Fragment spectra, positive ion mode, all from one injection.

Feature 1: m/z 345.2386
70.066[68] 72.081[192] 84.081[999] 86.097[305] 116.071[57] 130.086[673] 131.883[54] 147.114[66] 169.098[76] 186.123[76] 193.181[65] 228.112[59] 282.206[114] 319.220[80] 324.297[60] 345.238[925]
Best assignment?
Likely formula C17H32N2O5 ([M+H]+, ion C17H33N2O5+). Retention 125 s.
Structure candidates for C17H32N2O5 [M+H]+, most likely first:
NCCCCC(NC(=O)CCCCCCCCCC(=O)O)C(=O)O (in silico) (15%)
not listed (85%)
Peak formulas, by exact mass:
70.066 C4H8N+
72.081 C4H10N+
84.081 C5H10N+
86.097 C5H12N+
116.071 C5H10NO2+
130.086 C6H12NO2+
147.114 C6H15N2O2+
169.098 C8H13N2O2+
282.206 C16H28NO3+
345.238 precursor

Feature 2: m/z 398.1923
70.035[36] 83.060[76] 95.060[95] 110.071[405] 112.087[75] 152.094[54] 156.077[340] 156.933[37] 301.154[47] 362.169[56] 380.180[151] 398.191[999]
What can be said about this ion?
Likely formula C18H27N3O7 ([M+H]+, ion C18H28N3O7+). This scan alone may not settle the call. Retention 120 s.
Peak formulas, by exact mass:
83.060 C4H7N2+
95.060 C5H7N2+
110.071 C5H8N3+
112.087 C5H10N3+
152.094 C8H12N2O+•
156.077 C6H10N3O2+
301.154 C17H21N2O3+
362.169 C18H24N3O5+
380.180 C18H26N3O6+
398.191 precursor

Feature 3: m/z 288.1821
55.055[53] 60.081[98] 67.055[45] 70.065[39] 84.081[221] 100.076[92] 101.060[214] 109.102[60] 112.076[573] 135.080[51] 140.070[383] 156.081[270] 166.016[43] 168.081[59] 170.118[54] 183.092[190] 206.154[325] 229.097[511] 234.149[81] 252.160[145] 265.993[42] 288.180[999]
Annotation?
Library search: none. No formula scored well. Low-mass fragments fit 170.118 C9H16NO2+, 140.070 C7H10NO2+, 112.076 C6H10NO+, 109.102 C8H13+, 101.060 C5H9O2+, 100.076 C5H10NO+, 84.081 C5H10N+, 70.065 C4H8N+, 67.055 C5H7+, 60.081 C3H10N+, 55.055 C4H7+. Commonly read as 84.081 (lysine or pipecolate immonium), though other structures fit. Retention 123 s.

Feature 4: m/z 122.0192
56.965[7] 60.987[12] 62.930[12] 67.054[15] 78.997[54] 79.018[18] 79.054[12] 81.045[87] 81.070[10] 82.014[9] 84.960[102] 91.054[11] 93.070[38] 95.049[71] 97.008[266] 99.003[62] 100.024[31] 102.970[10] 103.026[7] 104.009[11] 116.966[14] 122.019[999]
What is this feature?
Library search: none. No formula scored well. Retention 115 s.

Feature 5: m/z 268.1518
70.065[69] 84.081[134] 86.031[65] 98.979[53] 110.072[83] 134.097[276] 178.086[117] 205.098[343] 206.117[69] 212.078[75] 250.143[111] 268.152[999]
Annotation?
The ion is C12H23NNaO4+. This ion alone may not settle the call. Retention 123 s.

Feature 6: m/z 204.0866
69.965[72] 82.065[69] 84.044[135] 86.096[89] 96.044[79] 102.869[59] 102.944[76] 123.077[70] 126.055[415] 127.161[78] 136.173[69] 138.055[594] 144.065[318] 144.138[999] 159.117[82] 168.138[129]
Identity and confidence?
The ion is C8H14NO5+. Retention 120 s.
Peak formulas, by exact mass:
82.065 C5H8N+
84.044 C4H6NO+
86.096 C5H12N+
96.044 C5H6NO+
126.055 C6H8NO2+
138.055 C7H8NO2+
144.065 C6H10NO3+

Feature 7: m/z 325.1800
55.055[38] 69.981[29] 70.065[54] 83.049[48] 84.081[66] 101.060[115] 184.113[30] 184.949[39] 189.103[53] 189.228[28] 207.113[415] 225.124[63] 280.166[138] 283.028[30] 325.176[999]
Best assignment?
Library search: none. No formula scored well. Low-mass fragments fit 101.060 C5H9O2+, 84.081 C5H10N+, 83.049 C5H7O+, 70.065 C4H8N+, 55.055 C4H7+. Commonly read as 84.081 (lysine or pipecolate immonium), though other structures fit. Retention 116 s.

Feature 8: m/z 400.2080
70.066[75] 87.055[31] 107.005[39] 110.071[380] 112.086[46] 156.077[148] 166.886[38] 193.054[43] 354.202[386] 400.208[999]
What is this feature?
Likely formula C18H29N3O7 ([M+H]+, ion C18H30N3O7+). This scan alone may not settle the call. Retention 118 s.
Structure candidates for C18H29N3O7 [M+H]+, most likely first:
O=C(CCCCCCCC(=O)OCC(O)CO)NC(Cc1cnc[nH]1)C(=O)O (in silico) (9%)
CCC(CO)(CO)COC(=O)CCCCC(=O)NC(Cc1cnc[nH]1)C(=O)O (in silico) (3%)
not listed (88%)
Peak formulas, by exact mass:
70.066 C4H8N+
87.055 C3H7N2O+
110.071 C5H8N3+
112.086 C5H10N3+
156.077 C6H10N3O2+
354.202 C17H28N3O5+
400.208 precursor

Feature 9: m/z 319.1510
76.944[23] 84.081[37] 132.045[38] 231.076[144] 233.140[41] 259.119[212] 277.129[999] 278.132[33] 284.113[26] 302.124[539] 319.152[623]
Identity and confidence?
Best ion formula, uncertain: C14H19N6O3+. Retention 115 s.
Peak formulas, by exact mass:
231.076 C12H11N2O3+
233.140 C12H17N4O+
259.119 C13H15N4O2+
277.129 C13H17N4O3+
302.124 C14H16N5O3+
319.152 precursor

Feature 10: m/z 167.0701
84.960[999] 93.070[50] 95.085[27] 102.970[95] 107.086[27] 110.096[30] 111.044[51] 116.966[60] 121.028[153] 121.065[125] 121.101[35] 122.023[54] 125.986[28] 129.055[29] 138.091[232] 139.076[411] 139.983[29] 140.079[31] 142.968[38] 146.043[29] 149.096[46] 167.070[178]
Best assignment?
Likely formula C9H10O3 ([M+H]+, ion C9H11O3+). Much of the strong signal is not assigned to this ion. Retention 107 s.

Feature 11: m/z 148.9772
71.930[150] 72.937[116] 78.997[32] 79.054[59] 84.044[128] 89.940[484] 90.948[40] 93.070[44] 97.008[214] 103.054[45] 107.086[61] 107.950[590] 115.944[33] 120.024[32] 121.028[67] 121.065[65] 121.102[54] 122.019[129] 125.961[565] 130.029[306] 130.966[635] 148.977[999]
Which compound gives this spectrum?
Probably not a sample metabolite as such: iron adduct ion, FeC2H7NO3+. Retention 124 s.

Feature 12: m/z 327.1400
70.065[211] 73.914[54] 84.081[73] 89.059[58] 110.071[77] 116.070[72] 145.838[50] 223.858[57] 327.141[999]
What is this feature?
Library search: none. No formula scored well. Low-mass fragments fit 116.070 C5H10NO2+, 110.071 C5H8N3+, 89.059 C4H9O2+, 84.081 C5H10N+, 70.065 C4H8N+. Commonly read as 110.071 (histidine immonium), 89.059 (polyethylene glycol unit), 84.081 (lysine or pipecolate immonium), though other structures fit. Retention 122 s.

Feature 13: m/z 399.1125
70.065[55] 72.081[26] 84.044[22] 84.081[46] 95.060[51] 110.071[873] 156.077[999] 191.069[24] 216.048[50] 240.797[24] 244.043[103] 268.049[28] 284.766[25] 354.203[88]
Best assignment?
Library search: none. Tentative formulas, best first: C19H19N4O4S+ 0.38. Low-mass fragments fit 156.077 C6H10N3O2+, 110.071 C5H8N3+, 95.060 C5H7N2+, 70.065 C4H8N+. Commonly read as 110.071 (histidine immonium), though other structures fit. Retention 124 s.

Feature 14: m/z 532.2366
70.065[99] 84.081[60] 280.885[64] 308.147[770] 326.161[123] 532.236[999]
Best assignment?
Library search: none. Tentative formulas, best first: C24H38NO12+ 0.26; C28H38NO7S+ 0.20. Low-mass fragments fit 84.081 C5H10N+, 70.065 C4H8N+. Retention 125 s.

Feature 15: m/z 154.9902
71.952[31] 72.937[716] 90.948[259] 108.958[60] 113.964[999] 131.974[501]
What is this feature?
Reads as inorganic or metal-containing ion. Retention 110 s.

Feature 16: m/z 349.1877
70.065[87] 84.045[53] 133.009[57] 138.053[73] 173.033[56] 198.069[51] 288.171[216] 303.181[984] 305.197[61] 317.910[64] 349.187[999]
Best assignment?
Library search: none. Tentative formulas, best first: C17H25N4O4+ 0.19. Low-mass fragments fit 84.045 C4H6NO+, 70.065 C4H8N+. Retention 125 s.

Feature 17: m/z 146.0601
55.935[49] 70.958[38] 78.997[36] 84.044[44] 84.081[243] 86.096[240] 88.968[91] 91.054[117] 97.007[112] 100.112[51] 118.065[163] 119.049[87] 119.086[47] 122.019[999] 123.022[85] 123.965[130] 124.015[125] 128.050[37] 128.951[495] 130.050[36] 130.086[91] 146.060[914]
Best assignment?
The ion is C9H8NO+. This scan alone may not settle the call. Much of the strong signal is not assigned to this ion. Retention 123 s.

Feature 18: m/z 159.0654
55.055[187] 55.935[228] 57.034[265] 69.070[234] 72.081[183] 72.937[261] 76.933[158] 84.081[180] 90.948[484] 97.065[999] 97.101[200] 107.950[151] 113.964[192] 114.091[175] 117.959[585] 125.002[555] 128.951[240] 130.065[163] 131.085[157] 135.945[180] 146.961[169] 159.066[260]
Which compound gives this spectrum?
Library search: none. No formula scored well. Low-mass fragments fit 97.065 C6H9O+, 69.070 C5H9+, 57.034 C3H5O+, 55.055 C4H7+. Retention 125 s.

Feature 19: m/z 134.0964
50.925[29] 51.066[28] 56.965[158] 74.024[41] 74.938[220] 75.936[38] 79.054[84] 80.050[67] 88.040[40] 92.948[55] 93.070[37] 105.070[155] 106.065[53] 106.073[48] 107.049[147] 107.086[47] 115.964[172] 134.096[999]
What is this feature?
The ion is C9H12N+. Retention 115 s.

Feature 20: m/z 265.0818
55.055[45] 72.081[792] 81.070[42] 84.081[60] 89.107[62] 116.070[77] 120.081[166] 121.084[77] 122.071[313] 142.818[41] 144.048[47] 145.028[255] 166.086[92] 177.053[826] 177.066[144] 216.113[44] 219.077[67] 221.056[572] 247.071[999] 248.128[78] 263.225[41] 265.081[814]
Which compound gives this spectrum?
Best ion formula, uncertain: C12H13N2O5+. Retention 119 s.
Peak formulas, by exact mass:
55.055 C4H7+
81.070 C6H9+
120.081 C8H10N+
145.028 C9H5O2+
166.086 C9H12NO2+
177.066 C9H9N2O2+
219.077 C11H11N2O3+
221.056 C10H9N2O4+
247.071 C12H11N2O4+
265.081 precursor

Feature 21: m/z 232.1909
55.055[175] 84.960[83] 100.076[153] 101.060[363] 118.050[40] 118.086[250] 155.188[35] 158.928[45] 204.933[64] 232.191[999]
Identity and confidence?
Best ion formula, uncertain: C12H26NO3+. Retention 125 s.
Peak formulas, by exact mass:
55.055 C4H7+
100.076 C5H10NO+
101.060 C5H9O2+
118.050 C4H8NO3+
118.086 C5H12NO2+
232.191 precursor

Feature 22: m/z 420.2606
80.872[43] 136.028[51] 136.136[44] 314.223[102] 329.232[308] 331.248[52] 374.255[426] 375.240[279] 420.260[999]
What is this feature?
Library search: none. No formula scored well. Losses from the precursor: CH3NO to 375.240, CH2O2 to 374.255. Retention 117 s.

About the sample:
Species: Mus musculus
Acquired on: Q Exactive
Sample: latitude and longitude as deposited: 42.06 N, 87.67 W; treatment: BBS (control); extract: methanol-water (1:1); sleep: ad libitum; time: necropsy; strain: C57BL/6N; method: C18 reverse phase, positive mode, Q Exactive; material: stool
Dataset: ONR Primary - Stool
Accession: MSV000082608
